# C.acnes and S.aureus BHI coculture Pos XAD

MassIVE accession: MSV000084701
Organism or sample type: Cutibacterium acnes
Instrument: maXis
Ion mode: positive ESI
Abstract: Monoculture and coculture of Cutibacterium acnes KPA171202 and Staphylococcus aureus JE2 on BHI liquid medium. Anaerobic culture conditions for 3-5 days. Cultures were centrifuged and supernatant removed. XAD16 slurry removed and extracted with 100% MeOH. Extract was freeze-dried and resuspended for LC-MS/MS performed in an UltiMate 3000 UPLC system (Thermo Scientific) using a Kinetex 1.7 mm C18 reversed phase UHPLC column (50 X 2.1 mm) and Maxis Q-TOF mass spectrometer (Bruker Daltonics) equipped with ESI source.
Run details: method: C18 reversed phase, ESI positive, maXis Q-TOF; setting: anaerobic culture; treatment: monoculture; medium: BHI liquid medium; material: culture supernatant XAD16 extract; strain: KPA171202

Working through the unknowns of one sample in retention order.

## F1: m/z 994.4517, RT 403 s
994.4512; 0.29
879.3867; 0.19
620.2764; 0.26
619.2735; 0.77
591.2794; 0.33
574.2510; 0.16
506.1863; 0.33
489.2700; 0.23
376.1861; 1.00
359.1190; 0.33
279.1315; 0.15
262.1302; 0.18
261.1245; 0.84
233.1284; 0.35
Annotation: Best ion formula, uncertain: C47H64N9O15+.
Peak assignments: 994.4512 precursor | 879.3867 C42H55N8O13+ | 261.1245 C14H17N2O3+ | 233.1284 C13H17N2O2+

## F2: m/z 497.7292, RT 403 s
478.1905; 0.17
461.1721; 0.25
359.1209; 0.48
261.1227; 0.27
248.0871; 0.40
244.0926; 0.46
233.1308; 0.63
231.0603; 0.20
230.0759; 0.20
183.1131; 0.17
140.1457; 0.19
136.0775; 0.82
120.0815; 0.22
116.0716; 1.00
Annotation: Low-mass fragments fit 120.0815 C8H10N+, 116.0716 C5H10NO2+. Possible markers: 120.0815 (phenylalanine immonium).

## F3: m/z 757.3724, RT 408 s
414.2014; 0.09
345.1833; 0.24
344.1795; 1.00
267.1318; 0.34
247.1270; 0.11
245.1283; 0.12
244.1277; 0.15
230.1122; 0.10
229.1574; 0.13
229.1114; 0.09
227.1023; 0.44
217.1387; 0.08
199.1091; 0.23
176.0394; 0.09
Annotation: Best ion formula, uncertain: C37H53N6O11+.
Peak assignments: 344.1795 C10H26N5O8+ | 267.1318 C8H19N4O6+ | 244.1277 C8H16N6O3+• | 230.1122 C7H14N6O3+• | 229.1574 C14H19N3+• | 199.1091 C9H15N2O3+

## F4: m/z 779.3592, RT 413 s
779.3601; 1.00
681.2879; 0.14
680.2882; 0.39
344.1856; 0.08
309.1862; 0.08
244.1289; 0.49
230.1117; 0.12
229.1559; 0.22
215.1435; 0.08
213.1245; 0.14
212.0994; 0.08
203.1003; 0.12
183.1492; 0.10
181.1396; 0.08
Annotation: Best ion formula, uncertain: C37H52N6NaO11+. This ion alone may not settle the call.
Peak assignments: 779.3601 precursor | 680.2882 C35H42N3O11+ (loss of C2H10N3Na) | 309.1862 C21H25O2+ | 215.1435 C15H19O+ | 203.1003 C6H16N2NaO4+ | 183.1492 C10H19N2O+

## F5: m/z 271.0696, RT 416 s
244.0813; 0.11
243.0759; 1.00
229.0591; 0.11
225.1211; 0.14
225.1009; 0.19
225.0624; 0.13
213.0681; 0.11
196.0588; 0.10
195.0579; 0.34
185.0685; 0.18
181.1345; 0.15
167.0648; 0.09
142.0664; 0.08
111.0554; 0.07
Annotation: Losses from the precursor: CO to 243.0759. Low-mass fragments fit 142.0664 C10H8N+, 111.0554 C5H7N2O+.

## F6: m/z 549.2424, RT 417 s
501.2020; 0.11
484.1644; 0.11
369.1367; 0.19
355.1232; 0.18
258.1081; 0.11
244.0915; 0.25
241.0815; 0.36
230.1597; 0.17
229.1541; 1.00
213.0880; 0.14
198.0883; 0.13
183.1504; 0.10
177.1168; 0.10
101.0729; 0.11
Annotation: No annotation.

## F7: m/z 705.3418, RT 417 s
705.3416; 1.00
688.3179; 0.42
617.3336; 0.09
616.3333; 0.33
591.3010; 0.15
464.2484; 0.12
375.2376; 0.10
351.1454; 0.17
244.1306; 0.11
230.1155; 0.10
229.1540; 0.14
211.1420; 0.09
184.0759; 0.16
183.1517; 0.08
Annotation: Losses from the precursor: NH3 to 688.3179.

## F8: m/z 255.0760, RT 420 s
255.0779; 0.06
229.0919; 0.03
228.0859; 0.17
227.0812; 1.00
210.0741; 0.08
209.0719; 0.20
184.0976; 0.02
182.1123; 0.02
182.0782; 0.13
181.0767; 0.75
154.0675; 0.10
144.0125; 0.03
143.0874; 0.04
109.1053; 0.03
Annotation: Best ion formula, uncertain: C14H11N2O3+. The call may need more than this one scan.
Peak assignments: 255.0779 precursor | 227.0812 C13H11N2O2+ (loss of CO) | 209.0719 C13H9N2O+ (loss of CH2O2) | 181.0767 C12H9N2+ (loss of C2H2O3)
Candidates for C14H10N2O3 [M+H]+, with the chance of each: 9H-Pyrido(3,4-b)indole-3-carboxylic acid, 1-acetyl-, CC(=O)c1nc(C(=O)O)cc2c1[nH]c1ccccc12 8% | O=C(O)c1cc2c([nH]c3ccccc32)c(C=CO)n1 (in silico) 3% | something else 89%

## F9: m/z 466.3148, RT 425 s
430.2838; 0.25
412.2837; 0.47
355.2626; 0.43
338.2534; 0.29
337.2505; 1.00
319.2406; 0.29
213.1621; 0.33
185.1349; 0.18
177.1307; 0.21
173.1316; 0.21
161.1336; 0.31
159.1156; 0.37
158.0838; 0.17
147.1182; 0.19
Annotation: The ion is C26H44NO6+. This scan alone may not settle the call.

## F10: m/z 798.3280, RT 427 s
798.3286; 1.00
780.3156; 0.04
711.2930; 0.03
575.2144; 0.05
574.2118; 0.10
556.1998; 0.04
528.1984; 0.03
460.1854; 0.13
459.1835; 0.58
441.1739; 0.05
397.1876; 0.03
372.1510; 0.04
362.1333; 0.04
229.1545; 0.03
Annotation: Likely formula C35H49N7O13 ([M+Na]+, ion C35H49N7NaO13+). Likely class: Polypeptides. This ion alone may not settle the call.
Peak assignments: 798.3286 precursor | 780.3156 C35H47N7NaO12+ (loss of H2O)

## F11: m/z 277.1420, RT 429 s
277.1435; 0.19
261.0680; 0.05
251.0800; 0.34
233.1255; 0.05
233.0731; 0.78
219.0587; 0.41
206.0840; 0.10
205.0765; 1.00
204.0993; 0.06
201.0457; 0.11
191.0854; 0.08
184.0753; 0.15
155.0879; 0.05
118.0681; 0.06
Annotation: Best ion formula, uncertain: C14H22NaO4+. This ion alone may not settle the call. Much of the strong signal is not assigned to this ion.

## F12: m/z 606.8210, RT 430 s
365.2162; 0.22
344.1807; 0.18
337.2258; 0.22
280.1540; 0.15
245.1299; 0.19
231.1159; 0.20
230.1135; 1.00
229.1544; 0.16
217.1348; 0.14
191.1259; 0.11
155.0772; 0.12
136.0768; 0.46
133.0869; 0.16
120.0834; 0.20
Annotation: Low-mass fragments fit 136.0768 C8H10NO+, 133.0869 C6H13O3+. Possible markers: 136.0768 (tyrosine immonium), 133.0869 (polyethylene glycol unit).

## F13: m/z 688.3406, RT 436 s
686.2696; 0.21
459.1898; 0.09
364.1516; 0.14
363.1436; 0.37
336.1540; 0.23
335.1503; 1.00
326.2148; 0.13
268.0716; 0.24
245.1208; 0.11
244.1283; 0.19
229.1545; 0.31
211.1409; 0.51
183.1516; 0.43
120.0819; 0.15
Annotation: Low-mass fragments fit 120.0819 C8H10N+.

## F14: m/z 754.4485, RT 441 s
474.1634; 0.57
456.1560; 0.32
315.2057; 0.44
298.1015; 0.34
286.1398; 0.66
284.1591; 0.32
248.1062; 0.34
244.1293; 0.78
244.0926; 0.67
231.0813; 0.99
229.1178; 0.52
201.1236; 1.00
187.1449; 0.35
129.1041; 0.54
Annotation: Not annotated.

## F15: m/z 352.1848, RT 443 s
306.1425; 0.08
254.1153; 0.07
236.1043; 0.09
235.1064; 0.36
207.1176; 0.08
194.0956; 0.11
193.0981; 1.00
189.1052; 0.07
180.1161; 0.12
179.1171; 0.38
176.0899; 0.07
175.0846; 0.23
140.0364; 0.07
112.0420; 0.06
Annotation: Best ion formula, uncertain: C17H26N3O5+.
Peak assignments: 254.1153 C11H16N3O4+ (loss of C6H10O) | 236.1043 C11H14N3O3+ | 207.1176 C16H15+ | 194.0956 C11H14O3+• | 193.0981 C10H13N2O2+ | 180.1161 C11H16O2+•

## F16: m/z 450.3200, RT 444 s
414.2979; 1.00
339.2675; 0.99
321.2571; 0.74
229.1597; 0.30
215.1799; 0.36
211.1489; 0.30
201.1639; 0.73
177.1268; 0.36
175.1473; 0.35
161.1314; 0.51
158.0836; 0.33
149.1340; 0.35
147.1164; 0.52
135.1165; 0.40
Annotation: The ion is C26H44NO5+. Likely class: Steroids and steroid derivatives.
Peak assignments: 339.2675 C24H35O+ | 321.2571 C24H33+ | 229.1597 C16H21O+ | 215.1799 C16H23+ | 211.1489 C16H19+ | 201.1639 C15H21+ | 149.1340 C11H17+ | 147.1164 C11H15+ | 135.1165 C10H15+

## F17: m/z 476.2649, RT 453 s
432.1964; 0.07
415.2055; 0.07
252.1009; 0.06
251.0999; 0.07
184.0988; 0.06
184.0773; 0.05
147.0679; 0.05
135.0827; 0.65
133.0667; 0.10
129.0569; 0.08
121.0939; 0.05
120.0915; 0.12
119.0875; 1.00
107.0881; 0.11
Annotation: Best ion formula, uncertain: C26H38NO7+. This scan alone may not settle the call. Much of the strong signal is not assigned to this ion.

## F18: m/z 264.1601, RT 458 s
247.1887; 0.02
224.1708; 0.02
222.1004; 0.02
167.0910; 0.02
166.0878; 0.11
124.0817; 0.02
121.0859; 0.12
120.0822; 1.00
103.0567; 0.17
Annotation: Tentatively 2-(4-methylpentanoylamino)-3-phenylpropanoic acid, CC(C)CCC(=O)NC(Cc1ccccc1)C(=O)O or a related isomer (C15H21NO3, [M+H]+). Likely class: Carboxylic acids and derivatives.
Peak assignments: 166.0878 C9H12NO2+ (loss of C6H10O) | 120.0822 C8H10N+

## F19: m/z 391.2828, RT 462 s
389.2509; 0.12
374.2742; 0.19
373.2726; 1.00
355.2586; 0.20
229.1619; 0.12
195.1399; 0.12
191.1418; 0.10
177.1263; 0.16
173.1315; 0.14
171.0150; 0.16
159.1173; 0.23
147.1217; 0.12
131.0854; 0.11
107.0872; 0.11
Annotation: The ion is C24H39O4+. This scan alone may not settle the call.

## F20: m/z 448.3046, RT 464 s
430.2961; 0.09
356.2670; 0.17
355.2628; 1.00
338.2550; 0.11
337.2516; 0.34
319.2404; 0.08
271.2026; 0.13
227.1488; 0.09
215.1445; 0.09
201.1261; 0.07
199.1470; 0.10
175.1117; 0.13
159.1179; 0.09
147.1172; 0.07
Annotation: Best ion formula, uncertain: C26H42NO5+. This ion alone may not settle the call.
Peak assignments: 430.2961 C26H40NO4+ (loss of H2O) | 355.2628 C24H35O2+ (loss of C2H7NO3) | 215.1445 C15H19O+ | 175.1117 C12H15O+ | 159.1179 C12H15+ | 147.1172 C11H15+

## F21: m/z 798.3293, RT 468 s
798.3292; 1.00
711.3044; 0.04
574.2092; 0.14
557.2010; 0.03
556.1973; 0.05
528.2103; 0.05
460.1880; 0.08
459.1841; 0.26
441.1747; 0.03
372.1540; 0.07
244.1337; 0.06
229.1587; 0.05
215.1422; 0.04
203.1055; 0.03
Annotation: Likely formula C35H49N7O13 ([M+Na]+, ion C35H49N7NaO13+). This ion alone may not settle the call.
Peak assignments: 798.3292 precursor | 711.3044 C34H43N6O11+ (loss of CH6NNaO2) | 244.1337 C15H18NO2+ | 229.1587 C16H21O+ | 215.1422 C13H20NaO+

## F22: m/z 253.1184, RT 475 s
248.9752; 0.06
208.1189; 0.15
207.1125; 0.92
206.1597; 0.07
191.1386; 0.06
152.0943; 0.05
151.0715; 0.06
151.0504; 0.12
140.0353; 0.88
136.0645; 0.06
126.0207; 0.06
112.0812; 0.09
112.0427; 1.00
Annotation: Likely formula C12H16N2O4 ([M+H]+, ion C12H17N2O4+). Likely class: Carboxylic acids and derivatives.
Peak assignments: 207.1125 C11H15N2O2+ (loss of CH2O2) | 151.0715 C4H11N2O4+ | 151.0504 C7H7N2O2+ | 140.0353 C6H6NO3+
Candidates for C12H16N2O4 [M+H]+, with the chance of each: CC(C)CC(NC(=O)c1cccc(=O)[nH]1)C(=O)O 7% | CC(C)CC(NC(=O)c1ncccc1O)C(=O)O (in silico) 5% | CCC(C)C(NC(=O)c1ncccc1O)C(=O)O 3% | something else 85%

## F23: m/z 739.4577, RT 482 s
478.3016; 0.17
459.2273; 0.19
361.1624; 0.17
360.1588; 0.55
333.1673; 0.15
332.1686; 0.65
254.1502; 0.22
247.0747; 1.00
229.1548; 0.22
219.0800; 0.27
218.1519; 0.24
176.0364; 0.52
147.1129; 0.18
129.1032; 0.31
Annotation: Low-mass fragments fit 147.1129 C6H15N2O2+, 129.1032 C6H13N2O+.

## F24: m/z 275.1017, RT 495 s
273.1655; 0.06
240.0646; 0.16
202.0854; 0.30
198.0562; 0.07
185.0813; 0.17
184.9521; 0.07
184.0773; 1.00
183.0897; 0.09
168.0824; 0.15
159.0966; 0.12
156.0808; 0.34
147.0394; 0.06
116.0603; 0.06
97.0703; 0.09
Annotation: Likely formula C14H14N2O4 ([M+H]+, ion C14H15N2O4+). This scan alone may not settle the call.
Peak assignments: 198.0562 C12H8NO2+ (loss of C2H7NO2) | 184.0773 C12H10NO+ (loss of C2H5NO3) | 168.0824 C12H10N+ | 156.0808 C11H10N+
Candidates for C14H14N2O4 [M+H]+, with the chance of each: CC1(C(=O)O)NC(C(=O)O)Cc2c1[nH]c1ccccc21 22% | O=C(O)CC1NC(C(=O)O)Cc2c1[nH]c1ccccc21 (in silico) 7% | something else 71%

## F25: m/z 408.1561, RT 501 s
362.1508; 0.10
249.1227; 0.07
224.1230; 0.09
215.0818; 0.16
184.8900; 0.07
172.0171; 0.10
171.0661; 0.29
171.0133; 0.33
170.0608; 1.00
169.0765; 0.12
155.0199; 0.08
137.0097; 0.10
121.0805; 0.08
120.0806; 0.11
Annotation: Best ion formula, uncertain: C22H22N3O5+. This scan alone may not settle the call.
Peak assignments: 362.1508 C21H20N3O3+ (loss of CH2O2) | 215.0818 C12H11N2O2+ | 170.0608 C11H8NO+ | 169.0765 C11H9N2+ | 120.0806 C8H10N+

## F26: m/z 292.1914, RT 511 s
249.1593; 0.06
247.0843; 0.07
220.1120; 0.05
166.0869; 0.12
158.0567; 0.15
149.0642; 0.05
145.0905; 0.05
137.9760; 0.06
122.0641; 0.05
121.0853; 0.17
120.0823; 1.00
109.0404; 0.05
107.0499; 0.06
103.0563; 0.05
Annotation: The ion is C17H26NO3+. This scan alone may not settle the call. Much of the strong signal is not assigned to this ion.

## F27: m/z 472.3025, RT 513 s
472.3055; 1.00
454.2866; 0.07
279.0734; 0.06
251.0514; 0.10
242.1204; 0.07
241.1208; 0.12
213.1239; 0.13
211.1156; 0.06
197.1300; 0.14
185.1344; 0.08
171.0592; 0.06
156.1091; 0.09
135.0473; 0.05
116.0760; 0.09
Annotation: Tentatively glycodeoxycholic acid, CC(CCC(=O)NCC(=O)O)C1CCC2C3CCC4CC(O)CCC4(C)C3CC(O)C12C or a related isomer (C26H43NO5, [M+Na]+).

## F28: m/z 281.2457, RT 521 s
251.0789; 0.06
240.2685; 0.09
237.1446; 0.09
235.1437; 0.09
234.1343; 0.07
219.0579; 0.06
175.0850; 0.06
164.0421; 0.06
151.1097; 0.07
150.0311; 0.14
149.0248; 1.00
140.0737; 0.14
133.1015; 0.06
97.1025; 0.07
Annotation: No annotation.

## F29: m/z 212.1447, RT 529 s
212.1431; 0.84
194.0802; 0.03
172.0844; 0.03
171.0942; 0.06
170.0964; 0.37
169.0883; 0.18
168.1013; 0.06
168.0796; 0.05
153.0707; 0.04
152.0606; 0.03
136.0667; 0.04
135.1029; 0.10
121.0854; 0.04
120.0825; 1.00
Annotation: Low-mass fragments fit 170.0964 C12H12N+.
